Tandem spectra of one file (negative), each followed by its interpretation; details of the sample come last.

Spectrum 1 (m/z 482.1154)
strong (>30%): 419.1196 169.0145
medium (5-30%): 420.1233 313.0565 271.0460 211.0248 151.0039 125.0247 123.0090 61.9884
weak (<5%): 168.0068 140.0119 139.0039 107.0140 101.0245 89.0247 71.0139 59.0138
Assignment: Ranked ion formulas (unconfirmed): C17H24NO15- (95% of fragment height). Under C17H24NO15-: assigned ions: 313.0565 C13H13O9-, 271.0460 C11H11O8-, 211.0248 C9H7O6-, 169.0145 C7H5O5-, 125.0247 C6H5O3-. Collision energy 27.5.

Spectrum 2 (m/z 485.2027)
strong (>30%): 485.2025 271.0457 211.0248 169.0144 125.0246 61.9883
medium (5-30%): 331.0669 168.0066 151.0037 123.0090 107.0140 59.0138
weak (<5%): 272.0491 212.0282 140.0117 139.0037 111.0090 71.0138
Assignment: Composition C23H33O11-; not identified further. Confidence 0.97. Collision energy 27.5.
Annotated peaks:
- 485.2025: precursor
- 331.0669: C13H15O10-
- 271.0457: C11H11O8-
- 211.0248: C9H7O6-
- 169.0144: C7H5O5-
- 168.0066: C7H4O5-•
- 125.0246: C6H5O3-
- 111.0090: C5H3O3-
- 71.0138: C3H3O2-
- 59.0138: C2H3O2-

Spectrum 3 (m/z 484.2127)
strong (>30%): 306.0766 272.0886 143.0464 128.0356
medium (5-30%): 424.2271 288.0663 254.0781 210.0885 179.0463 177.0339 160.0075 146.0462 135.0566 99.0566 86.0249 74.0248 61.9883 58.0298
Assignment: Ion formula probably C22H34N3O7S-. Likely class: Carboxylic acids and derivatives. Confidence 0.77. Collision energy 27.5.
Annotated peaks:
- 306.0766: C10H16N3O6S-
- 288.0663: C10H14N3O5S-
- 272.0886: C10H14N3O6-
- 254.0781: C10H12N3O5-
- 210.0885: C9H12N3O3-
- 179.0463: C8H7N2O3-
- 160.0075: C5H6NO3S-
- 146.0462: C5H8NO4-
- 143.0464: C5H7N2O3-
- 135.0566: C7H7N2O-
- 128.0356: C5H6NO3-
- 99.0566: C4H7N2O-
- 86.0249: C3H4NO2-
- 74.0248: C2H4NO2-
- 58.0298: C2H4NO-

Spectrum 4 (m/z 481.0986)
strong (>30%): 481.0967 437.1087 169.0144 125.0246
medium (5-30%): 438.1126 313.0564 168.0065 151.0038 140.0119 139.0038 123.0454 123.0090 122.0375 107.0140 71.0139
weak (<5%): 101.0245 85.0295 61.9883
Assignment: Tentatively COc1cc(C(=O)O)ccc1OC1OC(COC(=O)c2cc(O)c(O)c(O)c2)C(O)C(O)C1O or a related isomer (C21H22O13, [M-H]-). Confidence 0.52. Collision energy 27.5.
Candidates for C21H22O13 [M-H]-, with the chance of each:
- COc1cc(C(=O)O)ccc1OC1OC(COC(=O)c2cc(O)c(O)c(O)c2)C(O)C(O)C1O: 40%
- COc1cc(C(=O)OC2OC(COC(=O)c3cc(O)c(O)c(O)c3)C(O)C(O)C2O)ccc1O: 7%
- something else: 53%
Annotated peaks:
- 481.0967: precursor
- 437.1087: C20H21O11- loss of CO2
- 313.0564: C13H13O9-
- 169.0144: C7H5O5-
- 125.0246: C6H5O3-
- 123.0454: C7H7O2-
- 71.0139: C3H3O2-

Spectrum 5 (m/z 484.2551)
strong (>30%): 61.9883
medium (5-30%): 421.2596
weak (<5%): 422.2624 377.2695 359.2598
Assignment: Ranked ion formulas (unconfirmed): C24H38NO9- (93% of fragment height); C25H42NO4S2- (93% of fragment height). Collision energy 27.5.

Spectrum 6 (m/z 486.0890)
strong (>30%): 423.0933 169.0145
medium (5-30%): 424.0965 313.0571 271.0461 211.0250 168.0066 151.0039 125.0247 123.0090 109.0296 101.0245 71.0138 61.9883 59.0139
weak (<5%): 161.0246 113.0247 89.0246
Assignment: Ranked ion formulas (unconfirmed): C19H20NO14- (95% of fragment height). Under C19H20NO14-: peaks explained: 313.0571 C13H13O9-, 271.0461 C11H11O8-, 211.0250 C9H7O6-, 169.0145 C7H5O5-, 125.0247 C6H5O3-, 113.0247 C5H5O3-, 109.0296 C6H5O2-, 101.0245 C4H5O3-, 71.0138 C3H3O2-, 59.0139 C2H3O2-. Collision energy 27.5.

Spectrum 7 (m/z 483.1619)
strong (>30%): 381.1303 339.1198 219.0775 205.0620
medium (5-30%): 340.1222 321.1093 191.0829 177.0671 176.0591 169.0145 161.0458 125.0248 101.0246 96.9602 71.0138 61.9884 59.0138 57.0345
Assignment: Ranked ion formulas (unconfirmed): C21H27N2O11- (93% of fragment height). The first would be C21H28N2O11 as [M-H]-. Under C21H27N2O11-: assigned ions: 381.1303 C17H21N2O8-, 339.1198 C15H19N2O7-, 321.1093 C15H17N2O6-, 219.0775 C11H11N2O3-, 205.0620 C10H9N2O3-, 191.0829 C10H11N2O2-, 177.0671 C9H9N2O2-, 169.0145 C7H5O5-, 161.0458 C6H9O5-, 125.0248 C6H5O3-, 101.0246 C4H5O3-, 71.0138 C3H3O2-, 59.0138 C2H3O2-, 57.0345 C3H5O-. Neutral losses: C6H10O5 to 321.1093. Collision energy 27.5.

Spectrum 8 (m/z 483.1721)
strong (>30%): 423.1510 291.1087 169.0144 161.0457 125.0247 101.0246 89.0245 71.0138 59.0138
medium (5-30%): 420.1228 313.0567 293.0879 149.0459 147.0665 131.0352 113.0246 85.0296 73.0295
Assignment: Ranked ion formulas (unconfirmed): C19H31O14- (93% of fragment height); C20H27N4O10- (90% of fragment height). Under C19H31O14-: assigned ions: 423.1510 C17H27O12-, 293.0879 C11H17O9-, 291.1087 C12H19O8-, 169.0144 C7H5O5-, 161.0457 C6H9O5-, 149.0459 C5H9O5-, 147.0665 C6H11O4-, 131.0352 C5H7O4-, 125.0247 C6H5O3-, 113.0246 C5H5O3-, 101.0246 C4H5O3-, 89.0245 C3H5O3-, 85.0296 C4H5O2-, 73.0295 C3H5O2-, 71.0138 C3H3O2-, 59.0138 C2H3O2-. Neutral losses: C2H4O2 to 423.1510. Collision energy 27.5.

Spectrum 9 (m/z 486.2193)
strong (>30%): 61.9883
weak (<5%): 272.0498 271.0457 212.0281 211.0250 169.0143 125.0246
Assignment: No confident match or formula. Collision energy 27.5.

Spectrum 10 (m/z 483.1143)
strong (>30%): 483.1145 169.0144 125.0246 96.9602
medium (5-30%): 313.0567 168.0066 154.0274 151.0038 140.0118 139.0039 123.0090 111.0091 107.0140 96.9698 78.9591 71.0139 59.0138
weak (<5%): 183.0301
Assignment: Composition C21H23O13-; not identified further. Likely class: Organooxygen compounds. Confidence 1.00. Collision energy 27.5.
Annotated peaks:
- 483.1145: precursor
- 313.0567: C13H13O9-
- 183.0301: C8H7O5-
- 169.0144: C7H5O5-
- 168.0066: C7H4O5-•
- 154.0274: C7H6O4-•
- 140.0118: C6H4O4-•
- 125.0246: C6H5O3-
- 111.0091: C5H3O3-
- 71.0139: C3H3O2-
- 59.0138: C2H3O2-

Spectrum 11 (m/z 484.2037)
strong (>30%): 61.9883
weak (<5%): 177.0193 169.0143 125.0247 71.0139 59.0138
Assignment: Ranked ion formulas (unconfirmed): C19H34NO13- (100% of fragment height). Collision energy 27.5.

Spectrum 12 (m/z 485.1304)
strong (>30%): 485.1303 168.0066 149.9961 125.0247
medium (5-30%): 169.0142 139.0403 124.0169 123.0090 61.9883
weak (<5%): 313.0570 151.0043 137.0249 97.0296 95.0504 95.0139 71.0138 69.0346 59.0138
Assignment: Ion formula probably C21H25O13-. Confidence 0.64. Collision energy 27.5.
Annotated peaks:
- 485.1303: precursor
- 313.0570: C13H13O9-
- 169.0142: C7H5O5-
- 168.0066: C7H4O5-•
- 139.0403: C7H7O3-
- 137.0249: C7H5O3-
- 125.0247: C6H5O3-
- 124.0169: C6H4O3-•
- 97.0296: C5H5O2-
- 69.0346: C4H5O-
- 59.0138: C2H3O2-

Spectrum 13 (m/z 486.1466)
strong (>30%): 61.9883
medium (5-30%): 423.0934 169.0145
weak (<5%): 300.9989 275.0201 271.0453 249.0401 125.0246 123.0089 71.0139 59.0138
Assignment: No annotation. Collision energy 27.5.

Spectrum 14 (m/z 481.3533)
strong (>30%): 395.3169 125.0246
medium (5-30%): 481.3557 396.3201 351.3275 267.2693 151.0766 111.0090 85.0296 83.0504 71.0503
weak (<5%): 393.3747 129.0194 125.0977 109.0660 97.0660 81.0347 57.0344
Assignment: Ion formula probably C28H49O6-. Confidence 0.61. Collision energy 27.5.
Annotated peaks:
- 481.3557: precursor
- 395.3169: C24H43O4- loss of C4H6O2
- 393.3747: C26H49O2- loss of C2O4
- 351.3275: C23H43O2-
- 267.2693: C18H35O-
- 151.0766: C9H11O2-
- 125.0246: C6H5O3-
- 111.0090: C5H3O3-
- 97.0660: C6H9O-
- 85.0296: C4H5O2-
- 83.0504: C5H7O-
- 81.0347: C5H5O-
- 71.0503: C4H7O-

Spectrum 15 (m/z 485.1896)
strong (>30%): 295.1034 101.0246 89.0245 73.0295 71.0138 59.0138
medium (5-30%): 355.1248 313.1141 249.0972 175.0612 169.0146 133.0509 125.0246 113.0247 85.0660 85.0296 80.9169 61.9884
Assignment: Small ions: 133.0509 C5H9O4-, 125.0246 C6H5O3-, 113.0247 C5H5O3-, 101.0246 C4H5O3-, 89.0245 C3H5O3-, 85.0660 C5H9O-, 85.0296 C4H5O2-, 73.0295 C3H5O2-, 71.0138 C3H3O2-, 59.0138 C2H3O2-. Often a marker: 113.0247 (hexuronic acid or hexose fragment), 89.0245 (lactate); isomers are possible. Collision energy 27.5.

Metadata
Species named by the depositors: Quercus aliena var. acutiserrata
Instrument: Q Exactive
Study: Reference metabolome of Quercus aliena var. acutiserrata, several tissues, redundant spectra removed
